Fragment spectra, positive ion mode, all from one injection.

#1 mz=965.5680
strong (>30%): 70.0660 [C4H8N+] 86.0972 [C5H12N+] 183.1499 [C10H19N2O+]
medium (5-30%): 98.0607 [C5H8NO+] 126.0554 [C6H8NO2+] 211.1440 [C11H19N2O2+] 215.1397 [C10H19N2O3+] 308.1980 [C16H26N3O3+]
weak (<5%): 74.0610 91.8866 155.0821 167.1185 195.1128 [C10H15N2O2+] 199.1075 200.8369 203.1048 212.1051 230.1142 [C9H16N3O4+] 294.1828 312.1956 391.2355 709.9436
Which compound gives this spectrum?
Ion formula probably C45H77N10O13+. RT = 307 s.
Ranked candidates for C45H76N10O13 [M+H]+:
  CCC(C)C(N)C(=O)N1CCCC1C(=O)N1CCCC1C(=O)NC(CC(C)C)C(=O)NC(C(=O)NC(CCC(N)=O)C(=O)NC(C(=O)N1CCCC1C(=O)NC(C(=O)O)C(C)C)C(C)O)C(C)O 0.12
  not listed 0.88

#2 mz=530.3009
strong (>30%): 70.0660 [C4H8N+] 229.1550 [C11H21N2O3+]
medium (5-30%): 72.0815 [C4H10N+] 86.0971 [C5H12N+] 120.0813 [C8H10N+] 127.0870 [C6H11N2O+] 155.0817 [C7H11N2O2+] 183.1497 [C10H19N2O+] 217.1342 [C13H17N2O+] 245.1293 [C14H17N2O2+] 286.1765 [C13H24N3O4+] 383.2306 [C18H31N4O5+]
weak (<5%): 84.0816 98.0605 110.0719 116.0714 [C5H10NO2+] 129.1027 132.1023 211.1448 268.1662 302.1492 530.3000 [C27H40N5O6+ precursor]
What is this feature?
[M+H]+ of C27H39N5O6; a weak lead is CCC(C)C(NC(=O)C1CCCN1C(=O)CNC(=O)C1CCCN1C(=O)C(N)Cc1ccccc1)C(=O)O or something close to it. Likely class: Polypeptides. RT = 302 s.
Ranked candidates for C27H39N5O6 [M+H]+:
  CCC(C)C(NC(=O)C1CCCN1C(=O)CNC(=O)C1CCCN1C(=O)C(N)Cc1ccccc1)C(=O)O 0.40
  CC(C)CC(NC(=O)C1CCCN1C(=O)CNC(=O)C1CCCN1C(=O)C(N)Cc1ccccc1)C(=O)O (in silico) 0.04
  not listed 0.56

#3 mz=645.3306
strong (>30%): 70.0660 [C4H8N+] 86.0972 [C5H12N+] 104.0535 [C4H10NS+] 217.1372 [C10H21N2OS+] 340.1333
medium (5-30%): 56.0504 [C3H6N+] 72.0817 [C4H10N+] 153.1028 [C8H13N2O+] 171.1131 [C8H15N2O2+] 172.1158 [C9H18NS+] 175.1080 [C7H15N2O3+] 181.0974 [C9H13N2O2+] 199.1081 [C9H15N2O3+] 201.1062 [C9H17N2OS+] 207.1007 209.0923 [C10H13N2O3+] 227.1027 [C10H15N2O4+] 229.1011 245.1325 288.1917 [C13H26N3O4+] 358.1433 [C15H24N3O5S+] 425.2223
What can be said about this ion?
Ion formula probably C28H49N6O9S+. RT = 286 s.
Ranked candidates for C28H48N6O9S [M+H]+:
  CCC(C)C(NC(=O)C(CCSC)NC(=O)C1CCCN1C(=O)C(N)CCC(=O)O)C(=O)NCC(=O)NC(C(=O)O)C(C)C 0.19
  not listed 0.81

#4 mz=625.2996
strong (>30%): 70.0660 [C4H8N+] 120.0812 [C8H10N+] 185.0924 [C8H13N2O3+] 350.1715 [C17H24N3O5+]
medium (5-30%): 86.0971 [C5H12N+] 157.0975 [C7H13N2O2+] 165.1026 [C9H13N2O+] 166.0866 [C9H12NO2+] 242.0820 [C14H12NO3+] 253.1186 [C12H17N2O4+] 259.1084 [C14H15N2O3+] 276.1348 [C14H18N3O3+]
weak (<5%): 72.0818 84.0452 116.0709 167.0818 169.1346 203.1031 207.1135 229.1553 235.1083 332.1606
Annotation?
[M+H]+ of C31H40N6O8; a weak lead is NC(=O)CCC(NC(=O)C(N)Cc1ccccc1)C(=O)N1CCCC1C(=O)NC(CO)C(=O)NC(Cc1ccccc1)C(=O)O or something close to it. Likely class: Carboxylic acids and derivatives. RT = 295 s.
Ranked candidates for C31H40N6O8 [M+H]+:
  NC(=O)CCC(NC(=O)C(N)Cc1ccccc1)C(=O)N1CCCC1C(=O)NC(CO)C(=O)NC(Cc1ccccc1)C(=O)O 0.62
  not listed 0.38

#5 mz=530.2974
strong (>30%): 70.0660 [C4H8N+] 229.1551 [C11H21N2O3+]
medium (5-30%): 86.0972 [C5H12N+] 120.0813 [C8H10N+] 127.0870 [C6H11N2O+] 155.0818 [C7H11N2O2+] 183.1498 [C10H19N2O+] 217.1340 [C13H17N2O+] 245.1291 [C14H17N2O2+] 286.1764 [C13H24N3O4+] 383.2292 [C18H31N4O5+]
weak (<5%): 72.0816 [C4H10N+] 84.0814 98.0606 116.0714 129.1026 132.1022 165.0664 211.1446 302.1508 393.2138 530.2975 [C27H40N5O6+ precursor]
What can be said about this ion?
[M+H]+ of C27H39N5O6; a weak lead is CCC(C)C(NC(=O)C1CCCN1C(=O)CNC(=O)C1CCCN1C(=O)C(N)Cc1ccccc1)C(=O)O or something close to it. Likely class: Polypeptides. RT = 298 s.
Ranked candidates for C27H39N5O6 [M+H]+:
  CCC(C)C(NC(=O)C1CCCN1C(=O)CNC(=O)C1CCCN1C(=O)C(N)Cc1ccccc1)C(=O)O 0.40
  CC(C)CC(NC(=O)C1CCCN1C(=O)CNC(=O)C1CCCN1C(=O)C(N)Cc1ccccc1)C(=O)O (in silico) 0.04
  not listed 0.56

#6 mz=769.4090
strong (>30%): 70.0660 [C4H8N+] 183.1498 [C10H19N2O+] 212.1034 [C9H14N3O3+]
medium (5-30%): 72.0816 [C4H10N+] 86.0608 [C4H8NO+] 86.0971 [C5H12N+] 167.0818 [C8H11N2O2+] 184.1084 [C8H14N3O2+] 195.0775 [C9H11N2O3+] 201.1236 [C9H17N2O3+] 211.1445 [C11H19N2O2+] 309.1564 [C14H21N4O4+] 330.2043 [C16H24N7O+]
weak (<5%): 84.0814 [C5H10N+] 91.8903 116.0707 120.0812 127.0868 171.0768 [C7H11N2O3+] 226.1178 229.1563 541.2969
Annotation?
C34H57N8O12+; most likely C34H56N8O12 as [M+H]+. No structure assigned. RT = 289 s

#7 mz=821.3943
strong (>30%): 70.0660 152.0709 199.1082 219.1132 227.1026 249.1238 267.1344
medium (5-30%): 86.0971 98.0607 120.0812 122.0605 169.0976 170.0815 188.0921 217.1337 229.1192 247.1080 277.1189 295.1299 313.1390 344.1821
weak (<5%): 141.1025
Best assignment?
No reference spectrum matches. No formula scored well. Fragments with one fitting formula: 170.0815 C8H12NO3+, 169.0976 C8H13N2O2+, 152.0709 C8H10NO2+, 122.0605 C7H8NO+, 120.0812 C8H10N+, 98.0607 C5H8NO+, 86.0971 C5H12N+. Possible markers: 120.0812 (phenylalanine immonium). RT = 301 s

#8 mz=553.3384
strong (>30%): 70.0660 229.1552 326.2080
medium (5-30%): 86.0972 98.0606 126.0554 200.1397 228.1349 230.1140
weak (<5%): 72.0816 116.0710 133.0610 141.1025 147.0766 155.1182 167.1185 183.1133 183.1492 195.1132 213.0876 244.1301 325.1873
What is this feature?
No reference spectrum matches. No formula scored well. Fragments with one fitting formula: 126.0554 C6H8NO2+, 98.0606 C5H8NO+. RT = 286 s

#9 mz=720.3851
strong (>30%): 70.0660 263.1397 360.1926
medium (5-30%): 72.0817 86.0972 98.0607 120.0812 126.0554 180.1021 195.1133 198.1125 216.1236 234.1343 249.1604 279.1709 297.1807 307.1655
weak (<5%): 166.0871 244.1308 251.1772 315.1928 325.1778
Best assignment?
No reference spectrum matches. No formula scored well. Fragments with one fitting formula: 126.0554 C6H8NO2+, 120.0812 C8H10N+, 98.0607 C5H8NO+. RT = 302 s

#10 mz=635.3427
strong (>30%): 70.0660 [C4H8N+] 217.1188 [C9H17N2O4+] 314.1717 [C14H24N3O5+]
medium (5-30%): 86.0972 [C5H12N+] 183.1498 [C10H19N2O+] 296.1608 [C14H22N3O4+]
weak (<5%): 72.0816 84.0453 84.0816 86.0607 98.0608 116.0710 120.0812 126.0556 129.1027 136.0756 171.0764 195.1134 199.1082 211.1440 230.1143 391.2342
What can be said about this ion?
Ion formula probably C30H47N6O9+. RT = 291 s

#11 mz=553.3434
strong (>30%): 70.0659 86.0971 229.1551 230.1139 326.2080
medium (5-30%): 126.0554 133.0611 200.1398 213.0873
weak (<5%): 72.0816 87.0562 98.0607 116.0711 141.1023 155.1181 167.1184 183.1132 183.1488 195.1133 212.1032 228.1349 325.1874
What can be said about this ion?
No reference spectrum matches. No formula scored well. Fragments with one fitting formula: 126.0554 C6H8NO2+, 86.0971 C5H12N+. Possible markers: 86.0971 (leucine or isoleucine immonium). RT = 288 s

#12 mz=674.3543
strong (>30%): 70.0660 [C4H8N+]
medium (5-30%): 86.0972 [C5H12N+] 115.0871 [C5H11N2O+] 120.0812 [C8H10N+] 173.0921 [C7H13N2O3+] 183.1496 [C10H19N2O+] 217.1341 [C13H17N2O+] 226.1193 [C10H16N3O3+] 245.1286 [C14H17N2O2+]
weak (<5%): 72.0816 84.0452 98.0607 101.0717 110.0718 118.0871 126.0557 171.0768 198.1245 211.1448 224.1035 244.1307 430.2291
What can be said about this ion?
[M+H]+ of C32H47N7O9; a weak lead is CC(C)C(NC(=O)C(CO)NC(=O)C(CCC(N)=O)NC(=O)C1CCCN1C(=O)C1CCCN1C(=O)C(N)Cc1ccccc1)C(=O)O or something close to it. Likely class: Polypeptides. RT = 289 s.
Ranked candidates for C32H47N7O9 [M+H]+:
  CC(C)C(NC(=O)C(CO)NC(=O)C(CCC(N)=O)NC(=O)C1CCCN1C(=O)C1CCCN1C(=O)C(N)Cc1ccccc1)C(=O)O 0.69
  not listed 0.31

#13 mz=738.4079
strong (>30%): 70.0660 [C4H8N+] 110.0719 [C5H8N3+] 116.0712 [C5H10NO2+] 152.0821 [C7H10N3O+] 183.1496 [C10H19N2O+] 211.1447 [C11H19N2O2+] 218.0930 [C11H12N3O2+] 236.1035 [C11H14N3O3+] 247.1557 [C13H19N4O+] 254.1140 [C11H16N3O4+]
medium (5-30%): 86.0972 [C5H12N+] 246.0884 [C12H12N3O3+] 251.1500 264.0983 [C12H14N3O4+] 272.1242 [C11H18N3O5+] 275.1505 293.1609 326.2074 [C16H28N3O4+] 349.1886 [C17H25N4O4+] 367.1979 377.1826 395.1932
Best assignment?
C34H56N7O11+; most likely C34H55N7O11 as [M+H]+. No structure assigned. RT = 294 s.
Ranked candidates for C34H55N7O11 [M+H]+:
  CC(C)CC(NC(=O)C1CCCN1C(=O)C(CC(C)C)NC(=O)C(Cc1cnc[nH]1)NCC(=O)C(O)C(O)C(O)CO)C(=O)N1CCCC1C(=O)O (in silico) 0.13
  not listed 0.87

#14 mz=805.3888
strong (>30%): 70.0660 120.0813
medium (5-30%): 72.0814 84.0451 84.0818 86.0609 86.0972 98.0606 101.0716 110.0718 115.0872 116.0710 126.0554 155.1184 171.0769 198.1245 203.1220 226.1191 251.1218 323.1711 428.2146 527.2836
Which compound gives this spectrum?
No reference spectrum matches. No formula scored well. Fragments with one fitting formula: 171.0769 C7H11N2O3+, 155.1184 C8H15N2O+, 126.0554 C6H8NO2+, 120.0813 C8H10N+, 116.0710 C5H10NO2+, 115.0872 C5H11N2O+, 110.0718 C5H8N3+, 101.0716 C4H9N2O+, 98.0606 C5H8NO+, 84.0451 C4H6NO+, 72.0814 C4H10N+. Possible markers: 120.0813 (phenylalanine immonium), 84.0451 (glutamate or glutamine fragment). RT = 296 s

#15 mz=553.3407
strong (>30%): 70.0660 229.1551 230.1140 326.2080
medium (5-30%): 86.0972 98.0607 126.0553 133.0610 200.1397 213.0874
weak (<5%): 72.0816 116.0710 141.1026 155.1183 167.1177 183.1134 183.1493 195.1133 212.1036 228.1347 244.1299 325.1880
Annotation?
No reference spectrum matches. No formula scored well. Fragments with one fitting formula: 126.0553 C6H8NO2+, 98.0607 C5H8NO+, 86.0972 C5H12N+. Possible markers: 86.0972 (leucine or isoleucine immonium). RT = 287 s

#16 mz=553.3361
strong (>30%): 70.0660 [C4H8N+] 229.1552 [C11H21N2O3+] 326.2081 [C16H28N3O4+]
medium (5-30%): 86.0972 [C5H12N+] 98.0606 [C5H8NO+] 126.0554 [C6H8NO2+] 155.1181 [C8H15N2O+] 200.1397 [C9H18N3O2+] 228.1350 [C10H18N3O3+]
weak (<5%): 72.0817 87.0561 116.0710 120.0814 141.1027 167.1185 183.1134 183.1495 195.1132 [C10H15N2O2+] 213.1239 266.1501 325.1874
Which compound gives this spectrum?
[M+H]+ of C26H44N6O7; a weak lead is CCC(C)C(NC(=O)C(N)CC(N)=O)C(=O)N1CCCC1C(=O)N1CCCC1C(=O)NC(CC(C)C)C(=O)O or something close to it. Likely class: Polypeptides. This scan alone may not settle the call. RT = 305 s.
Ranked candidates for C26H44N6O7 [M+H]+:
  CCC(C)C(NC(=O)C(N)CC(N)=O)C(=O)N1CCCC1C(=O)N1CCCC1C(=O)NC(CC(C)C)C(=O)O 0.30
  CCC(C)C(NC(=O)C1CCCN1C(=O)C1CCCN1C(=O)C(NC(=O)C(N)CC(N)=O)C(C)CC)C(=O)O (in silico) 0.09
  not listed 0.61

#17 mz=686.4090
strong (>30%): 70.0660 [C4H8N+]
medium (5-30%): 72.0816 [C4H10N+] 84.0454 [C4H6NO+] 86.0609 [C4H8NO+] 86.0972 [C5H12N+] 112.0876 [C5H10N3+] 116.0713 [C5H10NO2+] 120.0810 [C8H10N+] 127.0870 [C6H11N2O+] 129.1033 [C6H13N2O+] 155.0818 [C7H11N2O2+] 169.1097 [C7H13N4O+] 171.0773 [C7H11N2O3+] 175.1196 [C6H15N4O2+] 197.1298 [C10H17N2O2+] 226.1569 229.1562 [C11H21N2O3+]
weak (<5%): 84.0819 [C5H10N+] 157.1091 158.0936 [C6H12N3O2+] 197.1041 [C8H13N4O2+] 355.1261 [C14H19N4O7+]
What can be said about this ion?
Ion formula probably C31H56N7O10+. This spectrum alone may not be enough to confirm it. RT = 286 s

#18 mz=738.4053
strong (>30%): 70.0660 [C4H8N+] 116.0711 [C5H10NO2+] 183.1496 [C10H19N2O+] 211.1447 [C11H19N2O2+] 218.0930 [C11H12N3O2+] 236.1034 [C11H14N3O3+] 254.1140 [C11H16N3O4+]
medium (5-30%): 86.0972 [C5H12N+] 110.0719 [C5H8N3+] 152.0824 [C7H10N3O+] 188.0827 [C10H10N3O+] 230.1136 [C9H16N3O4+] 246.0878 [C12H12N3O3+] 247.1563 [C13H19N4O+] 264.0990 275.1515 [C14H19N4O2+] 293.1609 326.2076 [C16H28N3O4+] 349.1867 [C16H29O8+] 359.1730 [C18H23N4O4+] 377.1830 [C18H25N4O5+] 395.1940 [C18H27N4O6+]
Identity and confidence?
C34H56N7O11+; most likely C34H55N7O11 as [M+H]+. No structure assigned. This scan alone may not settle the call. RT = 292 s

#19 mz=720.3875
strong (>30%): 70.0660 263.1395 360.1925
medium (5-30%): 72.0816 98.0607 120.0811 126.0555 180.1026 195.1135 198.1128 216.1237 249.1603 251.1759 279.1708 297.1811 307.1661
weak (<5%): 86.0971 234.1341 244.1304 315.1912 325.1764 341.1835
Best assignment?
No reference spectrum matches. No formula scored well. Fragments with one fitting formula: 126.0555 C6H8NO2+, 120.0811 C8H10N+, 98.0607 C5H8NO+. RT = 300 s

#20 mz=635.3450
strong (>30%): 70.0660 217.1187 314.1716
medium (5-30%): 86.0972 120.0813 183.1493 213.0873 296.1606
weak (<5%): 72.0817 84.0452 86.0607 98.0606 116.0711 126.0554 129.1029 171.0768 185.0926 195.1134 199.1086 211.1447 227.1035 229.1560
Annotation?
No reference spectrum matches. No formula scored well. Fragments with one fitting formula: 120.0813 C8H10N+, 86.0972 C5H12N+. Possible markers: 86.0972 (leucine or isoleucine immonium). RT = 296 s

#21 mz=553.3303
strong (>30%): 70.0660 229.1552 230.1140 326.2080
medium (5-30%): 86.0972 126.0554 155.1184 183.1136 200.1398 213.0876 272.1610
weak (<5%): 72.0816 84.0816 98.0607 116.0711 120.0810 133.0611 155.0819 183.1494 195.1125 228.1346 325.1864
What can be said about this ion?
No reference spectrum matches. No formula scored well. Fragments with one fitting formula: 155.1184 C8H15N2O+, 126.0554 C6H8NO2+, 86.0972 C5H12N+. Possible markers: 86.0972 (leucine or isoleucine immonium). RT = 291 s

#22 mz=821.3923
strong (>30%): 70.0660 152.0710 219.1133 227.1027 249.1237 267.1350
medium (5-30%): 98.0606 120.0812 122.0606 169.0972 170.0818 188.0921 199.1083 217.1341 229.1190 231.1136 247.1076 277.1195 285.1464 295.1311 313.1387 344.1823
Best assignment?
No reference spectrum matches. No formula scored well. Fragments with one fitting formula: 170.0818 C8H12NO3+, 169.0972 C8H13N2O2+, 152.0710 C8H10NO2+, 122.0606 C7H8NO+, 120.0812 C8H10N+, 98.0606 C5H8NO+. Possible markers: 120.0812 (phenylalanine immonium). RT = 300 s

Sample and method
Species: Akkermansia muciniphila
Acquired on: Q Exactive
Study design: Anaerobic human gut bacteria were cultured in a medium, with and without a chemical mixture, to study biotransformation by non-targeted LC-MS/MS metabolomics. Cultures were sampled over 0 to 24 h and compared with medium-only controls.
Treatment: chemical mixture added
Time: 24 h
Extract: methanol-water 1:1
Strain: ATCC BAA-835
Method: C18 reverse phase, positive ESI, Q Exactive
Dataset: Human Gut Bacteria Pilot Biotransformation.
Keywords: biotransformation, hamburger
